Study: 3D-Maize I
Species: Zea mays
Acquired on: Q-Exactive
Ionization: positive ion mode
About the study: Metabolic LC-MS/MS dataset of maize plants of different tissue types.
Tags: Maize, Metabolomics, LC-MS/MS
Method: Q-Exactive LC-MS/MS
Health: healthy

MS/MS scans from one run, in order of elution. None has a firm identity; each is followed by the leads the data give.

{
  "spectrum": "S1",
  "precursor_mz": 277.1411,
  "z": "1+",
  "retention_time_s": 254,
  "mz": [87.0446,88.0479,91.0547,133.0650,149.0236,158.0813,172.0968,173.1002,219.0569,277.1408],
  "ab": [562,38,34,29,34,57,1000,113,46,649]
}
Tentative composition C14H22NaO4+. Another ion of the same compound would help confirm this.

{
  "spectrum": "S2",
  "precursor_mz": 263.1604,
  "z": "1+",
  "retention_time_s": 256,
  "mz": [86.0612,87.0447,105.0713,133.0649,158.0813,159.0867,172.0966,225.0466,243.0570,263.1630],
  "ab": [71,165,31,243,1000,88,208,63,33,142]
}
Tentative composition C11H23N2O5+. This scan alone may not settle the call. (p = 0.78).
Peak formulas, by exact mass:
  m/z 86.0612 C4H8NO+ (loss of C7H15NO4)
  m/z 87.0447 C4H7O2+ (loss of C7H16N2O3)
  m/z 133.0649 C9H9O+ (loss of C2H14N2O4)
  m/z 158.0813 C7H12NO3+ (loss of C4H11NO2)
  m/z 172.0966 C8H14NO3+ (loss of C3H9NO2)
  m/z 263.1630 precursor

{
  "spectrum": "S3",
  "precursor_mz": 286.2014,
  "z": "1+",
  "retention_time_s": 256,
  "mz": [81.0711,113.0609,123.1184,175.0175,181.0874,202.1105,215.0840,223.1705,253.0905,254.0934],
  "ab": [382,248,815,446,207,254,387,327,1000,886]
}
Tentative composition C15H28NO4+. Some main peaks are unassigned, so the spectrum may be mixed.

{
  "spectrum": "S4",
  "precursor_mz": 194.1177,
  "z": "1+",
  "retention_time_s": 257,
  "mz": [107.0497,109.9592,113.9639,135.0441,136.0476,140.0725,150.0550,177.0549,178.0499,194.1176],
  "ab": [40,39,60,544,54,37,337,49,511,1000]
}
C11H16NO2+; most likely C11H15NO2 as [M+H]+. No structure assigned. This scan alone may not settle the call. (p = 0.78).
Peak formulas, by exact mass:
  m/z 107.0497 C7H7O+ (loss of C4H9NO)
  m/z 135.0441 C8H7O2+ (loss of C3H9N)
  m/z 150.0550 C8H8NO2+ (loss of C3H8)
  m/z 194.1176 precursor

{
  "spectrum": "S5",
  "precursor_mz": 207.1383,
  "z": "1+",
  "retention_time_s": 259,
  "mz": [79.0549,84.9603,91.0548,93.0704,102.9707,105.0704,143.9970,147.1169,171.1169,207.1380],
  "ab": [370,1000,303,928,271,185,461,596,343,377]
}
The ion is C13H19O2+. (p = 0.99).
Peak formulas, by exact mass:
  m/z 79.0549 C6H7+ (loss of C7H12O2)
  m/z 91.0548 C7H7+ (loss of C6H12O2)
  m/z 93.0704 C7H9+ (loss of C6H10O2)
  m/z 105.0704 C8H9+ (loss of C5H10O2)
  m/z 147.1169 C11H15+ (loss of C2H4O2)
  m/z 171.1169 C13H15+ (loss of 2 H2O)
  m/z 207.1380 precursor

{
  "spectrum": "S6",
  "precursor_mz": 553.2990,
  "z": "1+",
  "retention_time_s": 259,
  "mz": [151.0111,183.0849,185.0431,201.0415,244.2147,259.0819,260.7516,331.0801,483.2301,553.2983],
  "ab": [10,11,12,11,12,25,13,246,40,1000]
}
The ion is C27H46NaO10+. Another ion of the same compound would help confirm this.

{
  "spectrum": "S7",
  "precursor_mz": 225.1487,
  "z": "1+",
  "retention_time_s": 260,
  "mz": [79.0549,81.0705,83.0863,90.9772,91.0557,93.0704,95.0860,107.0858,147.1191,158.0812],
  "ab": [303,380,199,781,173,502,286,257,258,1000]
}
The ion is C13H21O3+.

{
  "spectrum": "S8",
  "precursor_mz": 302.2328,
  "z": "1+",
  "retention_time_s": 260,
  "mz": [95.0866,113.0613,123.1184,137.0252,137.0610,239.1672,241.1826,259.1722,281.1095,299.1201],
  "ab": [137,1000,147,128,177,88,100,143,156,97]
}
The ion is C16H32NO4+. This scan alone may not settle the call. Some main peaks are unassigned, so the spectrum may be mixed.

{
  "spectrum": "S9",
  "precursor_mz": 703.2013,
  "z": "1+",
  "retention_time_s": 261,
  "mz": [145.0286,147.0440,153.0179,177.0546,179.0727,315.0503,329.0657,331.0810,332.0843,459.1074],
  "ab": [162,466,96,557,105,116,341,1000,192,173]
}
Tentative composition C37H35O14+. (p = 0.51).
Peak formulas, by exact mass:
  m/z 145.0286 C9H5O2+
  m/z 147.0440 C9H7O2+
  m/z 153.0179 C7H5O4+
  m/z 177.0546 C10H9O3+
  m/z 315.0503 C16H11O7+
  m/z 329.0657 C17H13O7+
  m/z 331.0810 C17H15O7+
  m/z 459.1074 C26H19O8+

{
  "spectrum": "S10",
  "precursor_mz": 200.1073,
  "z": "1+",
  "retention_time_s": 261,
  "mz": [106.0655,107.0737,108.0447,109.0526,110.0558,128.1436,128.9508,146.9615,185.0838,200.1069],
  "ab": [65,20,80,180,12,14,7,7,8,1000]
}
C13H14NO+; most likely C13H13NO as [M+H]+. No structure assigned. Class: Benzene and substituted derivatives. (p = 1.00).
Peak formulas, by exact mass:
  m/z 106.0655 C7H8N+ (loss of C6H6O)
  m/z 107.0737 C7H9N+•
  m/z 108.0447 C6H6NO+ (loss of C7H8)
  m/z 109.0526 C6H7NO+•
  m/z 200.1069 precursor
Chance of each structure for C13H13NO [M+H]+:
  16% p-(p-Toluidino)phenol, Cc1ccc(Nc2ccc(O)cc2)cc1
  3% 4-(2-methylanilino)phenol, Cc1ccccc1Nc1ccc(O)cc1
  81% not listed

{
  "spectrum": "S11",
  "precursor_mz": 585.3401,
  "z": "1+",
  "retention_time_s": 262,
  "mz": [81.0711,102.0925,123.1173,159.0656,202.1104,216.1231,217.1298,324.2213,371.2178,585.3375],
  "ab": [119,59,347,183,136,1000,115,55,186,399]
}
Tentative composition C29H49N2O10+. (p = 0.58).
Peak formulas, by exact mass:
  m/z 102.0925 C5H12NO+
  m/z 123.1173 C9H15+
  m/z 159.0656 C7H11O4+
  m/z 202.1104 C12H14N2O+•
  m/z 216.1231 C10H18NO4+
  m/z 371.2178 C18H31N2O6+
  m/z 585.3375 precursor

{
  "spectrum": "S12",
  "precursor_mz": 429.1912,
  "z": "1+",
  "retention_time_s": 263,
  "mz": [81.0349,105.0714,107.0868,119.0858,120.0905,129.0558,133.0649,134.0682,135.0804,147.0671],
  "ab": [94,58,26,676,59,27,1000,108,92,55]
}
Tentative composition C24H29O7+. This scan alone may not settle the call. (p = 0.73).
Peak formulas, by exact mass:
  m/z 119.0858 C9H11+
  m/z 133.0649 C9H9O+
  m/z 135.0804 C9H11O+

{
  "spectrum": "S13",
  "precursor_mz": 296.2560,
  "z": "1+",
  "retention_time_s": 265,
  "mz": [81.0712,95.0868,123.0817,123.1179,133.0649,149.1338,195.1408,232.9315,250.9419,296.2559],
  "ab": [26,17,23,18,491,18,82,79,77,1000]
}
Tentative composition C16H35NNaO2+. Another ion of the same compound would help confirm this.

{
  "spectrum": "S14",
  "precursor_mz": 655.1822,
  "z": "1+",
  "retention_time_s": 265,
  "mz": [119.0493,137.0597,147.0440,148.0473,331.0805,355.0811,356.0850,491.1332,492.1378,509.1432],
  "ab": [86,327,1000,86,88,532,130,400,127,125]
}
C36H31O12+; most likely C36H30O12 as [M+H]+. No structure assigned. (p = 0.72).
Peak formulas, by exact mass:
  m/z 119.0493 C8H7O+
  m/z 137.0597 C8H9O2+
  m/z 147.0440 C9H7O2+
  m/z 331.0805 C17H15O7+
  m/z 355.0811 C19H15O7+
  m/z 491.1332 C27H23O9+ (loss of C9H8O3)
  m/z 509.1432 C27H25O10+ (loss of C9H6O2)

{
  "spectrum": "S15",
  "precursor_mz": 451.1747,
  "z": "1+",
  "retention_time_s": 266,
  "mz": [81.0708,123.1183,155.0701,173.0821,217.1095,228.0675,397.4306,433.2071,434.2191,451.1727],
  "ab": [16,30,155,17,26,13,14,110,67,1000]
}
Tentative composition C24H28NaO7+. Another ion of the same compound would help confirm this.
